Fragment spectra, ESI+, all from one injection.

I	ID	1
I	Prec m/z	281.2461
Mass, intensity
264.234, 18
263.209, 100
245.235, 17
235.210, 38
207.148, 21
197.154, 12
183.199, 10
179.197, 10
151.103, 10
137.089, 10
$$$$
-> Composition C18H33O2+; not identified further. A better scan would help confirm this. Some main peaks are unassigned, so the spectrum may be mixed. Elutes at 19.6 min.

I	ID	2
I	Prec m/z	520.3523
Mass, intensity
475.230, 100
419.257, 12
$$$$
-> Tentative composition C30H51NO4P+. A better scan would help confirm this. Some main peaks are unassigned, so the spectrum may be mixed. Elutes at 19.7 min.

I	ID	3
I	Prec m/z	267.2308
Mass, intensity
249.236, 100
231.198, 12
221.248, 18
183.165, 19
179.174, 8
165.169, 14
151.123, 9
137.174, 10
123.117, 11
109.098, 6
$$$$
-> Composition C17H31O2+; not identified further. A better scan would help confirm this. Some main peaks are unassigned, so the spectrum may be mixed. Elutes at 18.7 min.

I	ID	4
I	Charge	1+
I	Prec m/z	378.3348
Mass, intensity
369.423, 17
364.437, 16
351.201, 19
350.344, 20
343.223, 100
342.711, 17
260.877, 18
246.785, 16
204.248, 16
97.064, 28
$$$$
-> Tentative composition C24H44NO2+. A better scan would help confirm this. Elutes at 18.2 min.

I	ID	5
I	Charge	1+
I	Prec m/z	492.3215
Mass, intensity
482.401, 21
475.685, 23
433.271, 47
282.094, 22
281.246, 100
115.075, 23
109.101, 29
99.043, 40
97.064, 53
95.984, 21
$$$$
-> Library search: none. Formula: undetermined. Low-mass fragments fit 115.075 C6H11O2+, 109.101 C8H13+, 97.064 C6H9O+. Elutes at 19.4 min.

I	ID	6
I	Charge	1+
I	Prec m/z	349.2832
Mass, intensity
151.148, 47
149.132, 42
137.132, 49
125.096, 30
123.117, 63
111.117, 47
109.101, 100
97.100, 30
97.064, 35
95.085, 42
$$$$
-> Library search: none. Formula: undetermined. Low-mass fragments fit 151.148 C11H19+, 149.132 C11H17+, 137.132 C10H17+, 125.096 C8H13O+, 123.117 C9H15+, 111.117 C8H15+, 109.101 C8H13+, 97.100 C7H13+, 97.064 C6H9O+, 95.085 C7H11+. Elutes at 17.9 min.

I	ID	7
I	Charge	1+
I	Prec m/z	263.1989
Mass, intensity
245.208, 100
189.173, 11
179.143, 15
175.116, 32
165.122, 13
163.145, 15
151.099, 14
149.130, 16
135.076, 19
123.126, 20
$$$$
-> Composition C17H27O2+; not identified further. A better scan would help confirm this. Some main peaks are unassigned, so the spectrum may be mixed. Elutes at 18.6 min.

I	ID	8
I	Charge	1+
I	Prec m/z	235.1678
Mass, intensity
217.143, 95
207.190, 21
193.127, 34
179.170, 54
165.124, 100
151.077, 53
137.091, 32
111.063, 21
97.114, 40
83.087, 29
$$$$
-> Composition C15H23O2+; not identified further. A better scan would help confirm this. Some main peaks are unassigned, so the spectrum may be mixed. Elutes at 18.8 min.

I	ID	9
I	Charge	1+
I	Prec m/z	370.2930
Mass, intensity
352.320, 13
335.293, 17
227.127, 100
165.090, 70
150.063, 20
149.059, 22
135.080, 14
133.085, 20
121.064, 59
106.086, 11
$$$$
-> Ion C21H40NO4+, likely [M+NH4]+ of C21H36O4; structure open. Elutes at 18.1 min.
Assigned peaks: 121.064 C8H9O+; 135.080 C9H11O+; 149.059 C9H9O2+; 165.090 C10H13O2+; 227.127 C12H19O4+ (loss of C9H21N)

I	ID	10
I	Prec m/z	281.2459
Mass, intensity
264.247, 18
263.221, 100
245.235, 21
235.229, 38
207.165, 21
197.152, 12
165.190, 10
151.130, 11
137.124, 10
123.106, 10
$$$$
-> Composition C18H33O2+; not identified further. A better scan would help confirm this. Some main peaks are unassigned, so the spectrum may be mixed. Elutes at 18.5 min.

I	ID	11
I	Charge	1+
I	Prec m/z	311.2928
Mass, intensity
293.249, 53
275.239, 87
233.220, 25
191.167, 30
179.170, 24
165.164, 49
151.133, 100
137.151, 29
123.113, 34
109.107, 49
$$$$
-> Tentative composition C20H39O2+. Some main peaks are unassigned, so the spectrum may be mixed. Elutes at 19.0 min.

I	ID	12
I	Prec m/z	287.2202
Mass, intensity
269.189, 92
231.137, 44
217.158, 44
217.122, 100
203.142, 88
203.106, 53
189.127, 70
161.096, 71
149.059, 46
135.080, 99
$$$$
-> Composition C16H31O4+; not identified further. A better scan would help confirm this. Elutes at 18.1 min.

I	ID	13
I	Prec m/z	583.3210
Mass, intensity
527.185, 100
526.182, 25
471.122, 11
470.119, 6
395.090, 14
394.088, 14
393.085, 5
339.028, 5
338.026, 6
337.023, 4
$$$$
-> Composition C32H48NaO8+; not identified further. A better scan would help confirm this. Elutes at 20.3 min.

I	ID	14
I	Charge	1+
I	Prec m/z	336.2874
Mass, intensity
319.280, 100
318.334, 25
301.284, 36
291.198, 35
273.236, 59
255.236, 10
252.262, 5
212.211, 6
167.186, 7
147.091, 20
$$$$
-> Composition C21H38NO2+; not identified further. A better scan would help confirm this. Some main peaks are unassigned, so the spectrum may be mixed. Elutes at 18.2 min.

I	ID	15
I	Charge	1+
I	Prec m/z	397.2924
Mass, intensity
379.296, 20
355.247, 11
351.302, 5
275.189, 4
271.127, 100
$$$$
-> Composition C23H41O5+; not identified further. A better scan would help confirm this. Some main peaks are unassigned, so the spectrum may be mixed. Elutes at 17.8 min.

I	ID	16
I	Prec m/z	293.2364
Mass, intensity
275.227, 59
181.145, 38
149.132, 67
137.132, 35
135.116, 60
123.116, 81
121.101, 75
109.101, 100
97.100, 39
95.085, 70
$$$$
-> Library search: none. Formula: undetermined. Neutral losses: H2O to 275.227. Elutes at 18.7 min.

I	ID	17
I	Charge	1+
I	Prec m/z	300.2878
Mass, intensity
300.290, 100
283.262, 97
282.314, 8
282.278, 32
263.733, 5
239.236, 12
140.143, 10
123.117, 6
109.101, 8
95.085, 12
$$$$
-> Tentatively Palmitoylethanolamide, CCCCCCCCCCCCCCCC(=O)NCCO or a related isomer (C18H37NO2, [M+H]+). Class: Organonitrogen compounds. Elutes at 19.2 min.
Possible structures for C18H37NO2 [M+H]+ (probability): Palmitoylethanolamide, CCCCCCCCCCCCCCCC(=O)NCCO: 59%; 2-aminoethyl hexadecanoate, CCCCCCCCCCCCCCCC(=O)OCCN: 3%; something else: 38%
Assigned peaks: 95.085 C7H11+; 109.101 C8H13+ (loss of C10H25NO2); 123.117 C9H15+ (loss of C9H23NO2); 140.143 C9H18N+ (loss of C9H20O2); 239.236 C16H31O+ (loss of C2H7NO); 282.278 C18H36NO+ (loss of H2O); 283.262 C18H35O2+ (loss of NH3); 300.290 precursor

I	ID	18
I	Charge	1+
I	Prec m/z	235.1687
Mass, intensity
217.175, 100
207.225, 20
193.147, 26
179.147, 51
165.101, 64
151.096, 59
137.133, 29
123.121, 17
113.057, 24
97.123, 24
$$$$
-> Composition C15H23O2+; not identified further. A better scan would help confirm this. Some main peaks are unassigned, so the spectrum may be mixed. Elutes at 17.7 min.

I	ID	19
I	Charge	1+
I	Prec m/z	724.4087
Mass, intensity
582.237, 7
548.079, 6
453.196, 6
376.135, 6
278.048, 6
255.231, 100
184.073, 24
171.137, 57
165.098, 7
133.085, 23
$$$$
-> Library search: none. Candidate ion formulas, none certain: C34H62NO15+ (89% of fragment height). The first would be C34H58O15 as [M+NH4]+. If C34H62NO15+: peaks explained: 582.237 C24H40NO15+, 453.196 C19H33O12+, 255.231 C16H31O2+, 171.137 C10H19O2+, 133.085 C6H13O3+. Elutes at 17.8 min.

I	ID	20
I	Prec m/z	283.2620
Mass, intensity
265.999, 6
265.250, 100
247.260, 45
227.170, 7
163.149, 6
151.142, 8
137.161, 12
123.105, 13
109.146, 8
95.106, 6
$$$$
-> Composition C18H35O2+; not identified further. Elutes at 18.4 min.

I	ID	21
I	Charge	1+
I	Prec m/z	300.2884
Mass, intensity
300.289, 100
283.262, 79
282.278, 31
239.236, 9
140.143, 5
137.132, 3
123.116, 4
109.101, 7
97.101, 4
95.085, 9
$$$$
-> Tentatively Palmitoylethanolamide, CCCCCCCCCCCCCCCC(=O)NCCO or a related isomer (C18H37NO2, [M+H]+). Elutes at 20.2 min.
Possible structures for C18H37NO2 [M+H]+ (probability): Palmitoylethanolamide, CCCCCCCCCCCCCCCC(=O)NCCO: 59%; 2-aminoethyl hexadecanoate, CCCCCCCCCCCCCCCC(=O)OCCN: 3%; something else: 38%
Assigned peaks: 95.085 C7H11+; 97.101 C7H13+; 109.101 C8H13+ (loss of C10H25NO2); 123.116 C9H15+ (loss of C9H23NO2); 137.132 C10H17+ (loss of C8H21NO2); 140.143 C9H18N+ (loss of C9H20O2); 239.236 C16H31O+ (loss of C2H7NO); 282.278 C18H36NO+ (loss of H2O); 283.262 C18H35O2+ (loss of NH3); 300.289 precursor

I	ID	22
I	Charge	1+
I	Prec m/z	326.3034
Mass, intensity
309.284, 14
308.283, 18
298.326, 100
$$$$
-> Composition C20H40NO2+; not identified further. A better scan would help confirm this. Some main peaks are unassigned, so the spectrum may be mixed. Elutes at 19.9 min.

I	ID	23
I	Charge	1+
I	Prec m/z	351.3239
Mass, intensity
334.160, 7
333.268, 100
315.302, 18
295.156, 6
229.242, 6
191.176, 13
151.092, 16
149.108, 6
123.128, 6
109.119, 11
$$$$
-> Tentative composition C23H43O2+. A better scan would help confirm this. Some main peaks are unassigned, so the spectrum may be mixed. Elutes at 18.1 min.

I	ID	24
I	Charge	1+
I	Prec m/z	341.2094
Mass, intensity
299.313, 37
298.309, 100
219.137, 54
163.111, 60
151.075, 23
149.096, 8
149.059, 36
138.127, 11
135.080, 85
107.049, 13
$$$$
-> Ion C22H29O3+, likely [M+H]+ of C22H28O3; structure open. Elutes at 17.8 min.
Assigned peaks: 107.049 C7H7O+; 135.080 C9H11O+; 149.059 C9H9O2+ (loss of C13H20O); 149.096 C10H13O+ (loss of C12H16O2); 151.075 C9H11O2+ (loss of C13H18O); 163.111 C11H15O+ (loss of C11H14O2); 219.137 C14H19O2+ (loss of C8H10O)

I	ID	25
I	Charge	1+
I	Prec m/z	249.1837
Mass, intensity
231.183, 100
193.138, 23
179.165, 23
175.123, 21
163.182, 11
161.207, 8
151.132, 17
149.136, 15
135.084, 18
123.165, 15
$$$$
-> Tentative composition C16H25O2+. A better scan would help confirm this. Some main peaks are unassigned, so the spectrum may be mixed. Elutes at 17.6 min.

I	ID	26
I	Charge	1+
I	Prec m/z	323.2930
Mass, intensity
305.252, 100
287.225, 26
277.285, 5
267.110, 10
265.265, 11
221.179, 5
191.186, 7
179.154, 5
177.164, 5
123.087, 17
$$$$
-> Composition C21H39O2+; not identified further. A better scan would help confirm this. Some main peaks are unassigned, so the spectrum may be mixed. Elutes at 17.5 min.

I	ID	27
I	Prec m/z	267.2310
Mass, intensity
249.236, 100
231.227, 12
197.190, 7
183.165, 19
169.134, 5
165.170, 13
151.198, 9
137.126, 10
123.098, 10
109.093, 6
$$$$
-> Composition C17H31O2+; not identified further. A better scan would help confirm this. Some main peaks are unassigned, so the spectrum may be mixed. Elutes at 20.1 min.

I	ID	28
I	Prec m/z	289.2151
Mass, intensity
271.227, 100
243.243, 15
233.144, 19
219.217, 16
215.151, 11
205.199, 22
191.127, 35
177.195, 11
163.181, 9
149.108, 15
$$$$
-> Composition C19H29O2+; not identified further. A better scan would help confirm this. Some main peaks are unassigned, so the spectrum may be mixed. Elutes at 19.1 min.

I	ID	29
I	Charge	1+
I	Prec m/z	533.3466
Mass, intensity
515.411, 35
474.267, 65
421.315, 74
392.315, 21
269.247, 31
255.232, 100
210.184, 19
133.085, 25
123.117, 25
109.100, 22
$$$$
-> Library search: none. Formula: undetermined. Low-mass fragments fit 133.085 C6H13O3+, 123.117 C9H15+, 109.100 C8H13+. Commonly read as 133.085 (polyethylene glycol unit), though other structures fit. Elutes at 19.4 min.

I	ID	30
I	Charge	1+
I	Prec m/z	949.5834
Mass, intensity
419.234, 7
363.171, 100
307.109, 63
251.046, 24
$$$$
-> Tentative composition C56H87O8P2+. Elutes at 19.8 min.
Possible structures for C28H43O4P [2M+H]+ (probability): bis(2,4-ditert-butylphenyl) hydrogen phosphate, CC(C)(C)c1ccc(OP(=O)(O)Oc2ccc(C(C)(C)C)cc2C(C)(C)C)c(C(C)(C)C)c1: 30%; something else: 70%
Assigned peaks: 251.046 C12H12O4P+; 307.109 C16H20O4P+; 363.171 C20H28O4P+; 419.234 C24H36O4P+

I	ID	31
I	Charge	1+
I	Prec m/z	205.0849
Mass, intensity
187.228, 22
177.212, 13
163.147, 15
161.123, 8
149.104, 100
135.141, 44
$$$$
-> Tentative composition C12H13O3+. A better scan would help confirm this. Some main peaks are unassigned, so the spectrum may be mixed. Elutes at 18.2 min.

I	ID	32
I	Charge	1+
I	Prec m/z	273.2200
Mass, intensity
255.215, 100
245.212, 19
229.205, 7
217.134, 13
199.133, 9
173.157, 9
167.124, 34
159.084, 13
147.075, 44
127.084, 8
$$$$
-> Composition C19H29O+; not identified further. A better scan would help confirm this. Some main peaks are unassigned, so the spectrum may be mixed. Elutes at 18.2 min.

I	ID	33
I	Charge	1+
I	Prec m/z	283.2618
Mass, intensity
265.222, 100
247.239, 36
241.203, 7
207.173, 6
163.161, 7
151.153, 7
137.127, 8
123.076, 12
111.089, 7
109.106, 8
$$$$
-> Tentative composition C18H35O2+. Elutes at 19.7 min.

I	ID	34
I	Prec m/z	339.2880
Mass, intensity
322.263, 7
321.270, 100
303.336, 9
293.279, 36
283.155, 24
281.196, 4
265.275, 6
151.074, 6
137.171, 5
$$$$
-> Composition C21H39O3+; not identified further. A better scan would help confirm this. Some main peaks are unassigned, so the spectrum may be mixed. Elutes at 19.5 min.

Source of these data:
Organism or sample type: Homo sapiens
Instrument: LTQ Orbitrap Velos
Time: 24 h
Extract: MPLEx chloroform phase (lipids)
Method: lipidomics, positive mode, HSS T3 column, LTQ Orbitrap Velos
Treatment: icMERS-CoV infection
Material: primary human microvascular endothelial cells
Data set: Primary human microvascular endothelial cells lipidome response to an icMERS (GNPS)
Keywords: omics, lipidomics, MERS-CoV
